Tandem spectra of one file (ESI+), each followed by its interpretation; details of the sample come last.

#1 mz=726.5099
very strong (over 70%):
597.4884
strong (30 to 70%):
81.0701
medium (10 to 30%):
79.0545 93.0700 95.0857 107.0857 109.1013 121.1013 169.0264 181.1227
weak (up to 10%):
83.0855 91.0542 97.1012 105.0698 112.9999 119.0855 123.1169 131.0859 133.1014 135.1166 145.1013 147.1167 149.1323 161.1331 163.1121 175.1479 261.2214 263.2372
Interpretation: Main product ions: 597.4884 C39H65O4+, 95.0857 C7H11+, 81.0701 C6H9+. [M+NH4]+ of C40H69O8P; a weak lead is CCC=CCC=CCC=CCCCCCCCC(=O)OC(COC(=O)CCCCCCCC=CCC=CCCCCC)COP(=O)(O)OC or something close to it. Likely class: Glycerophospholipids. Retention time: 5.4 min.
Ranked candidates for C40H69O8P [M+NH4]+: CCC=CCC=CCC=CCCCCCCCC(=O)OC(COC(=O)CCCCCCCC=CCC=CCCCCC)COP(=O)(O)OC (66%); CCC=CCC=CCC=CCCCCCCCCCC(=O)OC(COC(=O)CCCCCCCC=CCC=CCCC)COP(=O)(O)OC (4%); none of these (30%)

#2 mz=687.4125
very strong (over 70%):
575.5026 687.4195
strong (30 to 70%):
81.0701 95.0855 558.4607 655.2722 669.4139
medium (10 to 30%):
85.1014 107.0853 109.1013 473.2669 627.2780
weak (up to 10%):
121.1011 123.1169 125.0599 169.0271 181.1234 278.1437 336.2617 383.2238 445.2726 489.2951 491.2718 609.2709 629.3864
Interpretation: Small ions: 109.1013 C8H13+, 95.0855 C7H11+, 81.0701 C6H9+. Retention time: 5.3 min.

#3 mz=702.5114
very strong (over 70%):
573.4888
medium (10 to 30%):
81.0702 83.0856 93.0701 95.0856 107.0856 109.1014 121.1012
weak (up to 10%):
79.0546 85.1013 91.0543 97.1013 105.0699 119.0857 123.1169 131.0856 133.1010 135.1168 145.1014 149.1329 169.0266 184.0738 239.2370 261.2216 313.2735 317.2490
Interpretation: Assigned ions: 573.4888 C37H65O4+, 121.1012 C9H13+, 109.1014 C8H13+, 95.0856 C7H11+, 93.0701 C7H9+, 81.0702 C6H9+. [M+NH4]+ of C38H69O8P; a weak lead is CCC=CCC=CCC=CCCCCCCCC(=O)OC(COC(=O)CCCCCCCCCCCCCCC)COP(=O)(O)OC or something close to it. Likely class: Glycerophospholipids. Retention time: 5.2 min.
Ranked candidates for C38H69O8P [M+NH4]+: CCC=CCC=CCC=CCCCCCCCC(=O)OC(COC(=O)CCCCCCCCCCCCCCC)COP(=O)(O)OC (62%); CCC=CCC=CCC=CCCCCCCCC(=O)OCC(COP(=O)(O)OC)OC(=O)CCCCCCCCCCCCCCC (in silico) (4%); none of these (34%)

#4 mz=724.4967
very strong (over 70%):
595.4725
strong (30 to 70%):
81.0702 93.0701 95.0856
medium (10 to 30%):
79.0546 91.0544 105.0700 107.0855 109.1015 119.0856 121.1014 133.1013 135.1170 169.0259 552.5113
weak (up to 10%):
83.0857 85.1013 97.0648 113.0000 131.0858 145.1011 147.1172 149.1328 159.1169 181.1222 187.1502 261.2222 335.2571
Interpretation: Small ions: 95.0856 C7H11+, 93.0701 C7H9+, 81.0702 C6H9+. Retention time: 5.2 min.

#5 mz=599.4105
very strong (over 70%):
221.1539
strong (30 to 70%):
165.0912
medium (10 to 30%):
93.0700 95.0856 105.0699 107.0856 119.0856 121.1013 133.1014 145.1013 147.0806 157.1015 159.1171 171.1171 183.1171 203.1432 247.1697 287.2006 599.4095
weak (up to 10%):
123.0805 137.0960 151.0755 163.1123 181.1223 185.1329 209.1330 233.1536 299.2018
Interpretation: Assigned ions: 221.1539 C14H21O2+, 203.1432 C14H19O+, 165.0912 C10H13O2+, 157.1015 C12H13+, 147.0806 C10H11O+, 119.0856 C9H11+. Best ion formula, uncertain: C40H55O4+. Retention time: 5.4 min.

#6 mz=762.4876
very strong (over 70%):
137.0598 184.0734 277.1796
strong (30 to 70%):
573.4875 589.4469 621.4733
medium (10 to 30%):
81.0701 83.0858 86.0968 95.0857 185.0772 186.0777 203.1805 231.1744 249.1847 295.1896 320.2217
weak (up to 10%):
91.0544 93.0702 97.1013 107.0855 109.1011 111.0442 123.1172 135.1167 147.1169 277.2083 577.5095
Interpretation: Small ions: 137.0598 C8H9O2+, 95.0857 C7H11+, 81.0701 C6H9+. Retention time: 5.3 min.

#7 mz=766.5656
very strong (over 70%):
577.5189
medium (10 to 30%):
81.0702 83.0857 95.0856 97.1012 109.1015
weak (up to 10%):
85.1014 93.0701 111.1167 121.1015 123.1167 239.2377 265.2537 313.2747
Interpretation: Small ions: 97.1012 C7H13+, 95.0856 C7H11+, 81.0702 C6H9+. Retention time: 5.2 min.

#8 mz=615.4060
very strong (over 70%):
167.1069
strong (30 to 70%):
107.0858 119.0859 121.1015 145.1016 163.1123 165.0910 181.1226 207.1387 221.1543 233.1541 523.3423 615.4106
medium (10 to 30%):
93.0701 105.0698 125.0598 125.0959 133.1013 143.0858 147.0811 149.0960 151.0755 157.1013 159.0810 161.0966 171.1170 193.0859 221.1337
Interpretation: Small ions: 167.1069 C10H15O2+, 163.1123 C11H15O+, 121.1015 C9H13+. Candidate ion formulas, none certain: C40H55O5+ (score 0.44, explains 100%). Retention time: 5.2 min.

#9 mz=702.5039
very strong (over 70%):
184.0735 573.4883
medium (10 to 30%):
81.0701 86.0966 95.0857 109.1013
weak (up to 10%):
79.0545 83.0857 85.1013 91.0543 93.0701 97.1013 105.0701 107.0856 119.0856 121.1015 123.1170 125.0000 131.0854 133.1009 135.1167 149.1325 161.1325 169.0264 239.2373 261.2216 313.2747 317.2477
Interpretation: Small ions: 95.0857 C7H11+, 86.0966 C5H12N+, 81.0701 C6H9+. Retention time: 5.3 min.

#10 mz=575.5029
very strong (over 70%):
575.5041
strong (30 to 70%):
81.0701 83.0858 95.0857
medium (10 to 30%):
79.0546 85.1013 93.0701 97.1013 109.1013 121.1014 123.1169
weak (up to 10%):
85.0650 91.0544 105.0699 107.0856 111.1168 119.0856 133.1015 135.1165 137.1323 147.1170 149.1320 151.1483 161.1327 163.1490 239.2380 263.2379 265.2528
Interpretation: Candidate ion formulas, none certain: C37H67O4+ (score 0.75, explains 97%). If C37H67O4+: assigned ions: 121.1014 C9H13+, 109.1013 C8H13+, 97.1013 C7H13+, 95.0857 C7H11+, 83.0858 C6H11+, 81.0701 C6H9+. Retention time: 5.4 min.

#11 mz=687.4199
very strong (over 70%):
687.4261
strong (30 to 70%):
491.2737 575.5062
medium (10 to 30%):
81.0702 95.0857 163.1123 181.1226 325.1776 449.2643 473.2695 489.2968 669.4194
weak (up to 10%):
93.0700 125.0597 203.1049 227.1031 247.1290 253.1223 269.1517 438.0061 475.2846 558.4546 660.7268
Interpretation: Small ions: 163.1123 C11H15O+, 95.0857 C7H11+, 81.0702 C6H9+. Retention time: 5.2 min.

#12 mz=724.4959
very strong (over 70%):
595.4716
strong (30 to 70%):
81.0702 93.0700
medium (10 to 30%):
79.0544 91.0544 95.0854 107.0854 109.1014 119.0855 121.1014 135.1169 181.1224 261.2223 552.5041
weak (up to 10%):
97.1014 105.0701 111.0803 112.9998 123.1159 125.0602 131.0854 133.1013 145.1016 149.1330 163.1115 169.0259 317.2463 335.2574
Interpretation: Small ions: 93.0700 C7H9+, 81.0702 C6H9+, 79.0544 C6H7+. Candidate ion formulas, none certain: C47H66NO5+ (score 0.15, explains 95%). Retention time: 5.1 min.

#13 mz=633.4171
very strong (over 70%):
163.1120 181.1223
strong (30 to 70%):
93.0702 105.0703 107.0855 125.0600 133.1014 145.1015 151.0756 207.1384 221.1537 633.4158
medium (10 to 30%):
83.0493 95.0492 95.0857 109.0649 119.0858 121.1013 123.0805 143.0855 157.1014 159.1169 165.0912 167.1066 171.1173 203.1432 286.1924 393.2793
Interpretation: Peaks explained: 221.1537 C14H21O2+, 181.1223 C11H17O2+, 163.1120 C11H15O+, 151.0756 C9H11O2+. Best ion formula, uncertain: C40H57O6+. Retention time: 5.4 min.

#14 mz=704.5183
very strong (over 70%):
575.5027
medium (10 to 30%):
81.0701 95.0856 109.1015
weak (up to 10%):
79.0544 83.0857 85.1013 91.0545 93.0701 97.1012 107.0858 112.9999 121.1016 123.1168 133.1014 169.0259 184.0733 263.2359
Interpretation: Small ions: 109.1015 C8H13+, 95.0856 C7H11+, 81.0701 C6H9+. Retention time: 5.1 min.

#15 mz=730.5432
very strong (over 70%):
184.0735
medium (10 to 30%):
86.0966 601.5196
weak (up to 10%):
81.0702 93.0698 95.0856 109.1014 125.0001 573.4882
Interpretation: Small ions: 86.0966 C5H12N+, 81.0702 C6H9+. Retention time: 5.3 min.

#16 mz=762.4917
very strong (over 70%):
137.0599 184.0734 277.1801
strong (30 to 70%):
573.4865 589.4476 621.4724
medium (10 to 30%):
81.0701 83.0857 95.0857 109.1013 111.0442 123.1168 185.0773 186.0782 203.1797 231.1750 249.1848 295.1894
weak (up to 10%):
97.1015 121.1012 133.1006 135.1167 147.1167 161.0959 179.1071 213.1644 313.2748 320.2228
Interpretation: Neutral losses: C2H8NO4P to 621.4724. Small ions: 137.0599 C8H9O2+, 95.0857 C7H11+, 81.0701 C6H9+. Retention time: 5.3 min.

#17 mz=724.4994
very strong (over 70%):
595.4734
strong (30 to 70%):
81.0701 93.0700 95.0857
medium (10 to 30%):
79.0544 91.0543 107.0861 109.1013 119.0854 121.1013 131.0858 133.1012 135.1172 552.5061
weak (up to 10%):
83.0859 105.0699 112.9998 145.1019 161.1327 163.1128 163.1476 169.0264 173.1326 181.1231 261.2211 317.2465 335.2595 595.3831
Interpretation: Small ions: 95.0857 C7H11+, 93.0700 C7H9+, 81.0701 C6H9+. Retention time: 5.2 min.

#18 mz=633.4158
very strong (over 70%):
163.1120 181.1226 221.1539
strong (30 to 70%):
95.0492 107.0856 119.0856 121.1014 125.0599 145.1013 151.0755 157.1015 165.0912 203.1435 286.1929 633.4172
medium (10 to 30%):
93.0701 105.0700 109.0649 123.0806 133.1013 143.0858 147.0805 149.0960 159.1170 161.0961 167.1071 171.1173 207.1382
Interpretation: Peaks explained: 221.1539 C14H21O2+, 181.1226 C11H17O2+, 165.0912 C10H13O2+, 163.1120 C11H15O+, 151.0755 C9H11O2+, 145.1013 C11H13+. Best ion formula, uncertain: C40H57O6+. Retention time: 5.2 min.

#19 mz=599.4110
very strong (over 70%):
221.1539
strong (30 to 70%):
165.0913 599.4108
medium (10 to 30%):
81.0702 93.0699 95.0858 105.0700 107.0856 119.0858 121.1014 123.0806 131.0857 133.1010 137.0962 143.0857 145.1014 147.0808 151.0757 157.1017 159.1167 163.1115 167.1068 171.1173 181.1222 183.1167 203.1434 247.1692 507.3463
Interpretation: Main product ions: 221.1539 C14H21O2+, 203.1434 C14H19O+, 165.0913 C10H13O2+, 119.0858 C9H11+. Best ion formula, uncertain: C40H55O4+. Retention time: 5.3 min.

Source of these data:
Species: Cucumis melo
Acquired on: Q Exactive
Treatment: Bacillus FZB42
Material: leaf 5
Project: bacterized plants
Keywords: Bacterized plants
MassIVE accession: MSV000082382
